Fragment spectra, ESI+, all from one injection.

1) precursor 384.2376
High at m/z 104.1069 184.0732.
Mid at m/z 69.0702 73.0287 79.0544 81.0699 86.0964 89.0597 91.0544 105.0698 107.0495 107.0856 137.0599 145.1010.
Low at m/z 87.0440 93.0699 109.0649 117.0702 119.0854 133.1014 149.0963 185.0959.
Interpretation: Low-mass fragments fit 107.0856 C8H11+, 104.1069 C5H14NO+, 89.0597 C4H9O2+, 86.0964 C5H12N+, 73.0287 C3H5O2+. Often a marker: 104.1069 (choline); isomers are possible. Retention time: 155 s.

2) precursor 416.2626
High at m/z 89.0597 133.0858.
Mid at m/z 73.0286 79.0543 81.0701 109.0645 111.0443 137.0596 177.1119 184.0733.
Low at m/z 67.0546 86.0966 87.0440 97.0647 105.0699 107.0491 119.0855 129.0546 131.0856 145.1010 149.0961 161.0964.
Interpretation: Candidate ion formulas, none certain: C21H38NO7+ (score 0.53, explains 100%). Assuming C21H38NO7+: fragments: 177.1119 C8H17O4+, 133.0858 C6H13O3+, 89.0597 C4H9O2+, 73.0286 C3H5O2+. Retention time: 155 s.

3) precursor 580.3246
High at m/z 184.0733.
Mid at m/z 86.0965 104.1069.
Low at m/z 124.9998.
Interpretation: Low-mass fragments fit 104.1069 C5H14NO+, 86.0965 C5H12N+. Often a marker: 104.1069 (choline); isomers are possible. Retention time: 158 s.

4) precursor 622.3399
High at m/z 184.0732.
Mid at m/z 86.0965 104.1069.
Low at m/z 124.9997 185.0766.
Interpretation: Low-mass fragments fit 104.1069 C5H14NO+, 86.0965 C5H12N+. Often a marker: 104.1069 (choline); isomers are possible. Retention time: 158 s.

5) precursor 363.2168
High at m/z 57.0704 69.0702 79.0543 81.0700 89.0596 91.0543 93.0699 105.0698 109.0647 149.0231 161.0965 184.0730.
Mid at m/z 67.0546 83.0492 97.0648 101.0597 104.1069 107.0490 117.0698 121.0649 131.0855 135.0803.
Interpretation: Low-mass fragments fit 109.0647 C7H9O+, 93.0699 C7H9+, 81.0700 C6H9+, 79.0543 C6H7+, 57.0704 C4H9+. Retention time: 159 s.

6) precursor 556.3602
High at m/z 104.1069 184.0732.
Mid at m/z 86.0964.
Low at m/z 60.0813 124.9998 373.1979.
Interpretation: A weak lead: LPC 18:0;O2, C26H54NO9P, [M+H]+. Retention time: 160 s.

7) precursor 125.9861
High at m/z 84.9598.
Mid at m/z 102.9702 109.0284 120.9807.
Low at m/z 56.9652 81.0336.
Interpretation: Likely calcium adduct ion: CaC3H4NO2+. Retention time: 160 s.

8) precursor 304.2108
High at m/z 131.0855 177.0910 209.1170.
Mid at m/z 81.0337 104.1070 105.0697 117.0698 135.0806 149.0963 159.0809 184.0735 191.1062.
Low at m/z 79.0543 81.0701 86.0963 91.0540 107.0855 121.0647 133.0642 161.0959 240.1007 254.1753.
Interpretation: Low-mass fragments fit 131.0855 C10H11+, 117.0698 C9H9+, 105.0697 C8H9+, 104.1070 C5H14NO+, 81.0337 C5H5O+. Often a marker: 104.1070 (choline); isomers are possible. Candidate ion formulas, none certain: C15H30NO5+ (score 0.51, explains 82%). Retention time: 161 s.

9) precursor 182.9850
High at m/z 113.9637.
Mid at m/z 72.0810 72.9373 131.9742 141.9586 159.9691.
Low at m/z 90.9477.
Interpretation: Reads as inorganic or metal-containing ion. Retention time: 161 s.

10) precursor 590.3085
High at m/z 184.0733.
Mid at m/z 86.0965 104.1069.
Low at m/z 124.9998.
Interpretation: Fragments: 184.0733 C5H15NO4P+, 124.9998 C2H6O4P+, 104.1069 C5H14NO+, 86.0965 C5H12N+. Best ion formula, uncertain: C28H49NO10P+. Retention time: 162 s.
Structure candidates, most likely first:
2-(prostaglandin G2)-glycero-3-phosphocholine, CCCCCC(C=CC1C2CC(OO2)C1CC=CCCCC(=O)OC(CO)COP(=O)([O-])OCC[N+](C)(C)C)OO as [M+H-H2O]+ 0.07
CCC=CCC(O)C=CC1C2CC(OO2)C1CC=CCCCC(=O)OC(CO)COP(=O)([O-])OCC[N+](C)(C)C as [M+H]+ (in silico) 0.04
none of these 0.89

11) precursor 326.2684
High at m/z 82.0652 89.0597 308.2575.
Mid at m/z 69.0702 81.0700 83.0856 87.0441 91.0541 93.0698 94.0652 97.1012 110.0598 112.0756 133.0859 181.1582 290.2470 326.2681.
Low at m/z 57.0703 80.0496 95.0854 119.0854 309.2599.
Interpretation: Precursor loses H2O to 308.2575, 2 H2O to 290.2470. A weak lead: SPB 19:3;O3, C19H35NO3, [M+H]+. Retention time: 163 s.

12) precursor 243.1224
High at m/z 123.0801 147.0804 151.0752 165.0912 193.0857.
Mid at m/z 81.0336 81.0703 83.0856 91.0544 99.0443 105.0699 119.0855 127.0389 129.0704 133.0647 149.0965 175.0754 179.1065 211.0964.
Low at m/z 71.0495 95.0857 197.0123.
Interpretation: Precursor loses CH4O to 211.0964, CH2O2 + H2O to 179.1065, C6H10O5 to 81.0703. Likely formula C12H18O5 ([M+H]+, ion C12H19O5+). Retention time: 163 s.

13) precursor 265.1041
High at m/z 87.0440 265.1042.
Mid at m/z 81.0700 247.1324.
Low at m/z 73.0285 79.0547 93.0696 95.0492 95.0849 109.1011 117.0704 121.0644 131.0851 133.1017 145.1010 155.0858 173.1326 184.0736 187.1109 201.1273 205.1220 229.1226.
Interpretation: Best ion formula, uncertain: C12H18NaO5+. Retention time: 163 s.

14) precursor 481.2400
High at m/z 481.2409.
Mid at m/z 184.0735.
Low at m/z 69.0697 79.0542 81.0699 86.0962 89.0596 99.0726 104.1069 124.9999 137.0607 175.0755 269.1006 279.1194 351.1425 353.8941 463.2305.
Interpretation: Precursor loses H2O to 463.2305. Low-mass fragments fit 104.1069 C5H14NO+, 89.0596 C4H9O2+, 86.0962 C5H12N+, 81.0699 C6H9+, 69.0697 C5H9+. Often a marker: 104.1069 (choline); isomers are possible. Retention time: 164 s.

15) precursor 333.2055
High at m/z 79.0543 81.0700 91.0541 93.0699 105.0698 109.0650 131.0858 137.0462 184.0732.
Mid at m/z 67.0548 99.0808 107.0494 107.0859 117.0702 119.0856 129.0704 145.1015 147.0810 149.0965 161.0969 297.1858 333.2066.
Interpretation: Precursor loses 2 H2O to 297.1858. Low-mass fragments fit 109.0650 C7H9O+, 105.0698 C8H9+, 93.0699 C7H9+, 81.0700 C6H9+, 79.0543 C6H7+. Retention time: 164 s.

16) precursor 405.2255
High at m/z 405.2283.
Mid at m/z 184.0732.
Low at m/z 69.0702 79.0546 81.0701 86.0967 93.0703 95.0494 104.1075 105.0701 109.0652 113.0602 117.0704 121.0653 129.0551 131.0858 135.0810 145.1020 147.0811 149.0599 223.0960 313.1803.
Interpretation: Low-mass fragments fit 135.0810 C9H11O+, 129.0551 C6H9O3+, 109.0652 C7H9O+, 86.0967 C5H12N+, 81.0701 C6H9+. Retention time: 165 s.

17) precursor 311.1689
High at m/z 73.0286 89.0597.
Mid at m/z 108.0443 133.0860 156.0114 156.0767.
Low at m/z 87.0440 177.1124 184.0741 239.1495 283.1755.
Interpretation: Peaks explained: 283.1755 C12H27O7+, 239.1495 C10H23O6+, 177.1124 C8H17O4+, 133.0860 C6H13O3+, 89.0597 C4H9O2+, 73.0286 C3H5O2+. [M+H]+ of C13H26O8; best candidate, uncertain: O=COCCOCCOCCOCCOCCOCCO. Retention time: 166 s.
Structure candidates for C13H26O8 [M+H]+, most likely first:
O=COCCOCCOCCOCCOCCOCCO 0.69
O=C(O)CCOCCOCCOCCOCCOCCO 0.03
none of these 0.28

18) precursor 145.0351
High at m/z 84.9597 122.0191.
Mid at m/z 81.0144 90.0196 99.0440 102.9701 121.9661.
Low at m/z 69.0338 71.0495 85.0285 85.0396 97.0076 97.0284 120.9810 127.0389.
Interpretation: Low-mass fragments fit 99.0440 C5H7O2+, 97.0284 C5H5O2+, 85.0285 C4H5O2+. Retention time: 167 s.

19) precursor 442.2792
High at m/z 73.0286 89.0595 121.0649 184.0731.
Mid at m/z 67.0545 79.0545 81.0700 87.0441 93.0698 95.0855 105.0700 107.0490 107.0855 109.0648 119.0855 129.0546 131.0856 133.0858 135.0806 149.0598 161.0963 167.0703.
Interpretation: Low-mass fragments fit 133.0858 C6H13O3+, 121.0649 C8H9O+, 93.0698 C7H9+, 89.0595 C4H9O2+, 73.0286 C3H5O2+. Often a marker: 133.0858 (polyethylene glycol unit), 89.0595 (polyethylene glycol unit); isomers are possible. Candidate ion formulas, none certain: C23H40NO7+ (score 0.82, explains 100%). Retention time: 169 s.

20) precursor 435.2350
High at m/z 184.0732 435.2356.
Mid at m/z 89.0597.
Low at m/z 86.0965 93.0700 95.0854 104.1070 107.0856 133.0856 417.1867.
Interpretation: Low-mass fragments fit 104.1070 C5H14NO+, 89.0597 C4H9O2+, 86.0965 C5H12N+. Often a marker: 89.0597 (polyethylene glycol unit); isomers are possible. Retention time: 170 s.

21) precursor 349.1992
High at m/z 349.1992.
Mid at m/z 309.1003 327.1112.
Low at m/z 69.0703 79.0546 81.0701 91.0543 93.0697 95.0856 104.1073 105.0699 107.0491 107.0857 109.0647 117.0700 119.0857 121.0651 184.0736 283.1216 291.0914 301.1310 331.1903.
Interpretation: Best ion formula, uncertain: C20H29O5+. Retention time: 170 s.

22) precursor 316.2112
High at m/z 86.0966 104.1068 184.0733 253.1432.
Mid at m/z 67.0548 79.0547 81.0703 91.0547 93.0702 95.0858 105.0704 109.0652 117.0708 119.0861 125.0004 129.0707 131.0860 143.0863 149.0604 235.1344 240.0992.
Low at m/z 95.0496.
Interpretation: Low-mass fragments fit 105.0704 C8H9+, 104.1068 C5H14NO+, 93.0702 C7H9+, 86.0966 C5H12N+, 81.0703 C6H9+. Often a marker: 104.1068 (choline); isomers are possible. Retention time: 171 s.

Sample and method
Source given for the study: environmental samples
Acquired on: Q Exactive
Preparation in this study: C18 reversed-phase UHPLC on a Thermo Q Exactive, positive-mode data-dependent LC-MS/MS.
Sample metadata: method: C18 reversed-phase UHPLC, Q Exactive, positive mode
Project: EMP 500 Metabolomics
